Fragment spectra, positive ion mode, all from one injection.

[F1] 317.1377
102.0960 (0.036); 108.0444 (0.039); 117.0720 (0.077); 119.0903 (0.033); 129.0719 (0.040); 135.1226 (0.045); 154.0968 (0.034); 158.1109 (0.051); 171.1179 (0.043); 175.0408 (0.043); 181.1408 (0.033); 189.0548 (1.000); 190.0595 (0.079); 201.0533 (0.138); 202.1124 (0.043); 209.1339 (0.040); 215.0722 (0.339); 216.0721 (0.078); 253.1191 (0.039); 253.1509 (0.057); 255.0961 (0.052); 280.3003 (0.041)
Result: Ion C18H21O5+, likely [M+H]+ of C18H20O5; structure open. A better scan would help confirm this. Estimated probability 0.74. RT 4.3 min.
Ranked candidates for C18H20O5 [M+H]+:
- 15% CC(=O)OC(CC=C(C)C)c1coc(-c2cc(O)ccc2O)c1
- 85% none of these
Annotated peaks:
- 189.0548: C11H9O3+
- 171.1179: C13H15+

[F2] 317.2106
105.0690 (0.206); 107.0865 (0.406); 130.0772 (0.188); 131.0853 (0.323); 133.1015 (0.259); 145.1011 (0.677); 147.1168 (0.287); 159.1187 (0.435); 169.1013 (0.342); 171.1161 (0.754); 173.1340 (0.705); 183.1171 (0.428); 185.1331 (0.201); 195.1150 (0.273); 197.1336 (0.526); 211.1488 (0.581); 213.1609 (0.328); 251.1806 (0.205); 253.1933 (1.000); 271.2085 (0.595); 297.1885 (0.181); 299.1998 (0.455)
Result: Ion formula C20H29O3+; adduct and structure open. RT 4.5 min.

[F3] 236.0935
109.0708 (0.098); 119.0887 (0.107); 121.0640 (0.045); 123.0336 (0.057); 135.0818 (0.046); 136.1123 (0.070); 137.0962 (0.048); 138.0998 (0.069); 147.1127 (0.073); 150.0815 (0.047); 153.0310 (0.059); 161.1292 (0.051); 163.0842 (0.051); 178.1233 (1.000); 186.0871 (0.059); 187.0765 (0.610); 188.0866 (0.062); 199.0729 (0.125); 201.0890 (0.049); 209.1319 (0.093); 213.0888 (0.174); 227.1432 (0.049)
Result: No confident match or formula. RT 4.7 min.

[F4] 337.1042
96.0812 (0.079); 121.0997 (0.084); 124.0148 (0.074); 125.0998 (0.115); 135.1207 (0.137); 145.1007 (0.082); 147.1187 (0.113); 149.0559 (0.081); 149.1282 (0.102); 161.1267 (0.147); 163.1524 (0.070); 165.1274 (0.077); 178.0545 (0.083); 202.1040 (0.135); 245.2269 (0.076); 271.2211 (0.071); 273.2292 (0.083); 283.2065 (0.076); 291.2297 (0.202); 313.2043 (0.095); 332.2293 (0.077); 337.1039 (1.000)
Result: Tentative composition C18H18NaO5+. RT 5.6 min.

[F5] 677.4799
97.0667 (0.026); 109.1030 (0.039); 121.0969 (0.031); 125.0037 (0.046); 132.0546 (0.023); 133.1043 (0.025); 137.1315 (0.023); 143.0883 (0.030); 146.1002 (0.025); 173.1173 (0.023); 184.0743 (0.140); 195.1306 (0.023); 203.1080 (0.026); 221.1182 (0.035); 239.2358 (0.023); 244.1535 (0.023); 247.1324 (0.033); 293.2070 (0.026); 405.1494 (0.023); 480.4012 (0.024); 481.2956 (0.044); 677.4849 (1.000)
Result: Fragments with one fitting formula: 121.0969 C4H13N2O2+. RT 7.3 min.

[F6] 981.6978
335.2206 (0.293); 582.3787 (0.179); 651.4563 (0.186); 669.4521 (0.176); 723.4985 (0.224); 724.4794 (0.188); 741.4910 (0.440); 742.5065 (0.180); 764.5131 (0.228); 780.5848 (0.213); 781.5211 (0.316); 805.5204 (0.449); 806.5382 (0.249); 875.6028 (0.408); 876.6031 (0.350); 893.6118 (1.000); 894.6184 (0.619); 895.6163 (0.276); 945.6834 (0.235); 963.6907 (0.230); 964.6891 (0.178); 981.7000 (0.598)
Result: Mass differences fit H2O to 963.6907, 2 H2O to 945.6834. RT 9.2 min.

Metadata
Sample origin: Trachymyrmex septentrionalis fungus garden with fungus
Acquired on: maXis
Sample: method: C18 reverse phase, ESI positive, maXis Q-TOF; strain: JKS1884; material: fungus garden; extract: dichloromethane-methanol 2:1
Data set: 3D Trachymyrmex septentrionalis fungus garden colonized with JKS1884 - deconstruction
